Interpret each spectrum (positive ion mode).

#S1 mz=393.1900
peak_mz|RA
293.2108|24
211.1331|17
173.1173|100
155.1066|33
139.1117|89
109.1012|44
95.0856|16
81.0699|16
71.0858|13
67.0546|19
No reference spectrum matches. Formula candidates: C21H29O7+ (97% of fragment height). Low-mass fragments fit 109.1012 C8H13+, 95.0856 C7H11+, 81.0699 C6H9+, 71.0858 C5H11+, 67.0546 C5H7+. Retention 3.4 min.

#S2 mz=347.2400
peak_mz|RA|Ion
294.2140|26|
293.2104|100|C18H29O3+ loss of 3 H2O
276.2036|17|
275.2000|73|C18H27O2+ loss of H8O4
133.1010|16|C10H13+
121.1012|21|
109.1013|16|C8H13+
95.0855|27|C7H11+
81.0701|24|C6H9+
67.0545|17|C5H7+
C18H35O6+; most likely C18H34O6 as [M+H]+. No structure assigned. Class: Fatty Acyls. Retention 3.7 min.
Ranked candidates for C18H34O6 [M+H]+: Phloionic acid, O=C(O)CCCCCCCC(O)C(O)CCCCCCCC(=O)O 30%; other 70%

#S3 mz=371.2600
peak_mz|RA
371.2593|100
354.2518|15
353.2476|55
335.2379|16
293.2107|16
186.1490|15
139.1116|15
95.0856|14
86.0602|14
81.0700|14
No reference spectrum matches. Formula: undetermined. Mass differences fit H2O to 353.2476, 2 H2O to 335.2379. Low-mass fragments fit 95.0856 C7H11+, 86.0602 C4H8NO+, 81.0700 C6H9+. Retention 3.6 min.

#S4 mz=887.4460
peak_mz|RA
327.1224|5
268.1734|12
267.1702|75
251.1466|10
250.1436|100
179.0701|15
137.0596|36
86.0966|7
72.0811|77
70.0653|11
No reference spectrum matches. Formula: undetermined. Low-mass fragments fit 86.0966 C5H12N+, 72.0811 C4H10N+, 70.0653 C4H8N+. Retention 3.5 min.

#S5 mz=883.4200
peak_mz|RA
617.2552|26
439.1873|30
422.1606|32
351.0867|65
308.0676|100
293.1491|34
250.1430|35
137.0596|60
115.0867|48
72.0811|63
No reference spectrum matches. Formula: undetermined. Low-mass fragments fit 115.0867 C5H11N2O+, 72.0811 C4H10N+. Retention 3.7 min.

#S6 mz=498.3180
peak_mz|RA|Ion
498.3177|97|C23H49NO8P+ precursor
462.2669|61|
337.2525|58|
319.2419|34|
227.1434|26|C16H19O+
209.1324|30|C16H17+
208.0638|24|
156.0770|50|
126.0220|100|
110.0714|60|
Tentative composition C23H49NO8P+. This ion alone may not settle the call. Retention 3.5 min.

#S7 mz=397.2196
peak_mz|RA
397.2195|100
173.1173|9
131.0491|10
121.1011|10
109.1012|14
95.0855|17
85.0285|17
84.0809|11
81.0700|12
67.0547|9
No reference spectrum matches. Formula: undetermined. Low-mass fragments fit 109.1012 C8H13+, 95.0855 C7H11+, 85.0285 C4H5O2+, 84.0809 C5H10N+, 81.0700 C6H9+, 67.0547 C5H7+. Commonly read as 84.0809 (lysine or pipecolate immonium), though other structures fit. Retention 3.5 min.

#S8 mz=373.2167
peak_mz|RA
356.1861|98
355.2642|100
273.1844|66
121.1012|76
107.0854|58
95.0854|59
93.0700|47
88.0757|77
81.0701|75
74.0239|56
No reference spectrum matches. Formula: undetermined. Low-mass fragments fit 107.0854 C8H11+, 95.0854 C7H11+, 93.0700 C7H9+, 88.0757 C4H10NO+, 81.0701 C6H9+, 74.0239 C2H4NO2+. Retention 3.5 min.

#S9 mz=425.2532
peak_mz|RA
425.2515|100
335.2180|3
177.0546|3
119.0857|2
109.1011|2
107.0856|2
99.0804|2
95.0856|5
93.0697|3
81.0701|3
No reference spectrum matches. Formula candidates: C24H33N4O3+ (100% of fragment height). Low-mass fragments fit 119.0857 C9H11+, 109.1011 C8H13+, 107.0856 C8H11+, 95.0856 C7H11+, 93.0697 C7H9+, 81.0701 C6H9+. Retention 3.5 min.

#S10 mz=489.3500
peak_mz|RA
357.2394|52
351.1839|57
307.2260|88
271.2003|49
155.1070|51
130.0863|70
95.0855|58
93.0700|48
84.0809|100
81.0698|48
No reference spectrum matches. Formula: undetermined. Low-mass fragments fit 95.0855 C7H11+, 93.0700 C7H9+, 84.0809 C5H10N+, 81.0698 C6H9+. Commonly read as 84.0809 (lysine or pipecolate immonium), though other structures fit. Retention 3.4 min.

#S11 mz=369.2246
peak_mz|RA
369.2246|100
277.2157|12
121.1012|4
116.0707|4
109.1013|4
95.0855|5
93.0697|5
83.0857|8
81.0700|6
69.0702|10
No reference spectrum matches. Formula: undetermined. Low-mass fragments fit 116.0707 C5H10NO2+, 109.1013 C8H13+, 95.0855 C7H11+, 93.0697 C7H9+, 83.0857 C6H11+, 81.0700 C6H9+, 69.0702 C5H9+. Retention 3.7 min.

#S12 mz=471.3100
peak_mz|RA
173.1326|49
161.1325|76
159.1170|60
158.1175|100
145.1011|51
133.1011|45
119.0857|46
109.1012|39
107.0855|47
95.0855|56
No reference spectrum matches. Formula: undetermined. Low-mass fragments fit 173.1326 C13H17+, 161.1325 C12H17+, 159.1170 C12H15+, 145.1011 C11H13+, 133.1011 C10H13+, 119.0857 C9H11+, 109.1012 C8H13+, 107.0855 C8H11+, 95.0855 C7H11+. Retention 3.6 min.

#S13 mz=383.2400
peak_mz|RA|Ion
383.2400|100|C17H31N6O4+ precursor
339.1697|5|
189.1120|4|
144.0807|14|C10H10N+
125.0961|4|C8H13O+
121.1013|4|
93.0700|3|C7H9+
85.0285|16|C4H5O2+
72.0811|3|C4H10N+
60.0813|4|C3H10N+
Tentative composition C17H31N6O4+. The call may need more than this one scan. Retention 3.6 min.

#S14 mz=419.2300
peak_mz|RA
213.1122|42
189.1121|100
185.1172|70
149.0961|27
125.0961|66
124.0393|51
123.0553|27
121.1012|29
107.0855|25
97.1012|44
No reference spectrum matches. Formula candidates: C21H31N4O5+ (100% of fragment height). Low-mass fragments fit 107.0855 C8H11+, 97.1012 C7H13+. Retention 3.7 min.

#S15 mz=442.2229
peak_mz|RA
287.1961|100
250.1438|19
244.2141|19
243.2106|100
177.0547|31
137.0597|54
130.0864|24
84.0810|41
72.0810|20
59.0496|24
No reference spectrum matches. Formula: undetermined. Low-mass fragments fit 84.0810 C5H10N+, 72.0810 C4H10N+, 59.0496 C3H7O+. Commonly read as 84.0810 (lysine or pipecolate immonium), though other structures fit. Retention 3.6 min.

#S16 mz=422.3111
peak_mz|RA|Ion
277.2158|100|C18H29O2+
195.1379|52|C12H19O2+
189.1121|64|C9H17O4+
173.1173|57|C9H17O3+
125.0961|47|C8H13O+
123.1168|43|C9H15+
99.0804|43|C6H11O+
97.1012|38|C7H13+
81.0700|66|C6H9+
67.0546|43|C5H7+
Likely the lipid MG 18:1;O3 (C21H40O7, [M+NH4]+). Retention 3.7 min.

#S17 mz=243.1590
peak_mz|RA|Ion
230.1468|16|
229.1434|100|C12H21O4+ loss of CH2
193.1223|16|C12H17O2+ loss of CH6O2
175.1117|20|C12H15O+ loss of CH8O3
165.1275|34|C11H17O+ loss of C2H6O3
157.1013|12|C12H13+ loss of CH10O4
148.1201|11|
147.1168|74|C11H15+ loss of C2H8O4
123.1168|14|C9H15+
81.0700|15|C6H9+
A weak lead: FA 12:2;O2 methyl ester, C13H22O4, [M+H]+. Retention 3.5 min.

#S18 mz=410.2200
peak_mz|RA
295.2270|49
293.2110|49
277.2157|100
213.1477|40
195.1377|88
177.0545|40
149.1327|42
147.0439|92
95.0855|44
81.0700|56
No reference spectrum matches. Formula candidates: C21H32NO7+ (96% of fragment height). Low-mass fragments fit 149.1327 C11H17+, 95.0855 C7H11+, 81.0700 C6H9+. Retention 3.4 min.

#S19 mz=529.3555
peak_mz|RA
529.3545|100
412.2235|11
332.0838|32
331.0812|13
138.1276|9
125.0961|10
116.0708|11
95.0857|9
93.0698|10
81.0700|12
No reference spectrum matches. Formula: undetermined. Low-mass fragments fit 138.1276 C9H16N+, 116.0708 C5H10NO2+, 95.0857 C7H11+, 93.0698 C7H9+, 81.0700 C6H9+. Retention 3.7 min.

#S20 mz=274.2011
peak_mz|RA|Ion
229.1428|80|C12H21O4+ loss of C2H7N
159.1172|51|C12H15+
147.1166|82|C11H15+
133.1010|100|C10H13+
119.0854|77|C9H11+
107.0857|51|C8H11+
105.0699|81|C8H9+
95.0856|45|C7H11+
93.0700|51|C7H9+
81.0701|69|C6H9+
C14H28NO4+; most likely C14H27NO4 as [M+H]+. No structure assigned. Retention 3.5 min.

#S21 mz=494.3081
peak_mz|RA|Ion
376.2134|49|C21H30NO5+
330.2062|42|C20H28NO3+
312.1952|80|
304.1899|100|C18H26NO3+
287.1644|97|C18H23O3+
277.2157|46|C18H29O2+
258.1847|61|C17H24NO+
245.1539|71|C16H21O2+
182.0812|55|C9H12NO3+
81.0701|52|C6H9+
C27H44NO7+; most likely C27H43NO7 as [M+H]+. No structure assigned. Retention 3.5 min.

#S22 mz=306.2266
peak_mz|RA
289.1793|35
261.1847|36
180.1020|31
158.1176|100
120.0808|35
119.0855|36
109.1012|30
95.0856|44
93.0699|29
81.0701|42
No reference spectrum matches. Formula candidates: C15H32NO5+ (84% of fragment height). Low-mass fragments fit 120.0808 C8H10N+, 119.0855 C9H11+, 109.1012 C8H13+, 95.0856 C7H11+, 93.0699 C7H9+, 81.0701 C6H9+. Commonly read as 120.0808 (phenylalanine immonium), though other structures fit. Retention 3.5 min.

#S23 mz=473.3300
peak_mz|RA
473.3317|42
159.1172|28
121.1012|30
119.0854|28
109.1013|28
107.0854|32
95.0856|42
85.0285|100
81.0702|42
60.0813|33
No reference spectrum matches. Formula: undetermined. Low-mass fragments fit 159.1172 C12H15+, 119.0854 C9H11+, 109.1013 C8H13+, 107.0854 C8H11+, 95.0856 C7H11+, 85.0285 C4H5O2+, 81.0702 C6H9+, 60.0813 C3H10N+. Commonly read as 85.0285 (the acylcarnitine marker), though other structures fit. Retention 3.5 min.

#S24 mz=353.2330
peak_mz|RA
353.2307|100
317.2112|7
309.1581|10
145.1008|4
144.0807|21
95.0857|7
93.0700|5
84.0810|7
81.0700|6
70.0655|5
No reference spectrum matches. Formula: undetermined. Mass differences fit 2 H2O to 317.2112. Low-mass fragments fit 144.0807 C10H10N+, 95.0857 C7H11+, 93.0700 C7H9+, 84.0810 C5H10N+, 81.0700 C6H9+, 70.0655 C4H8N+. Commonly read as 84.0810 (lysine or pipecolate immonium), 70.0655 (proline immonium), though other structures fit. Retention 3.6 min.

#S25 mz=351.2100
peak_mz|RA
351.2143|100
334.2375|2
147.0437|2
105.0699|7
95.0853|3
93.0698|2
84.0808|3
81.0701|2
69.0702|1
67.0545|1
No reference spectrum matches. Formula candidates: C19H31N2O2S+ (94% of fragment height). Low-mass fragments fit 105.0699 C8H9+, 95.0853 C7H11+, 93.0698 C7H9+, 84.0808 C5H10N+, 81.0701 C6H9+, 69.0702 C5H9+, 67.0545 C5H7+. Commonly read as 84.0808 (lysine or pipecolate immonium), though other structures fit. Retention 3.6 min.

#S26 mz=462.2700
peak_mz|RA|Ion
462.2654|75|C26H40NO4S+ precursor
337.2526|80|C24H33O+
319.2416|44|C24H31+
227.1437|30|C16H19O+
209.1329|44|C16H17+
208.0639|39|C7H14NO4S+
159.1171|34|C12H15+
126.0220|100|C2H8NO3S+
107.0855|36|C8H11+
95.0856|31|C7H11+
Tentative composition C26H40NO4S+. Retention 3.6 min.

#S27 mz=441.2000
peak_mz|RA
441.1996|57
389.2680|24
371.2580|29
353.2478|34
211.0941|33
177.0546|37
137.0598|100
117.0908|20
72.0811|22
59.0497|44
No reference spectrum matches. Formula: undetermined. Low-mass fragments fit 72.0811 C4H10N+, 59.0497 C3H7O+. Retention 3.6 min.

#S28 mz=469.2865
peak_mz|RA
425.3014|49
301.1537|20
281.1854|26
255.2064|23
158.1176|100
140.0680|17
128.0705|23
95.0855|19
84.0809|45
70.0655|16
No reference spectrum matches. Formula: undetermined. Low-mass fragments fit 95.0855 C7H11+, 84.0809 C5H10N+, 70.0655 C4H8N+. Commonly read as 84.0809 (lysine or pipecolate immonium), 70.0655 (proline immonium), though other structures fit. Retention 3.6 min.

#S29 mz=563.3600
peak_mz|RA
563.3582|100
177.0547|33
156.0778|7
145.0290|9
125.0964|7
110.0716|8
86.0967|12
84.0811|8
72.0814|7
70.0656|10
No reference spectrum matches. Formula candidates: C33H47N4O4+ (93% of fragment height). Low-mass fragments fit 86.0967 C5H12N+, 84.0811 C5H10N+, 72.0814 C4H10N+, 70.0656 C4H8N+. Commonly read as 86.0967 (leucine or isoleucine immonium), 84.0811 (lysine or pipecolate immonium), 70.0656 (proline immonium), though other structures fit. Retention 3.5 min.

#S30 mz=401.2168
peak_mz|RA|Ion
189.1121|61|C9H17O4+
163.1481|68|C12H19+
155.1429|66|C10H19O+
125.0961|65|C8H13O+
121.1011|85|
107.0855|63|C8H11+
97.1012|60|C7H13+
95.0855|72|C7H11+
85.0285|75|C4H5O2+
81.0700|100|C6H9+
C20H33O8+; most likely C20H32O8 as [M+H]+. No structure assigned. This scan alone may not settle the call. Retention 3.6 min.

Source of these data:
Organism: Mus musculus
Acquired on: Q Exactive
Preparation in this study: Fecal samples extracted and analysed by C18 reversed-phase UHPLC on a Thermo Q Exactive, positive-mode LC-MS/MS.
Latitude and longitude as deposited: 42.06 N, 87.67 W
Strain: C57BL/6N
Time: before sleep disruption
Treatment: sleep disruption
Medium: regular chow diet
Method: C18 RP UHPLC, Q Exactive, positive mode
Material: feces
Title: ONR MouseStudy
Keywords: Sleep Disruption
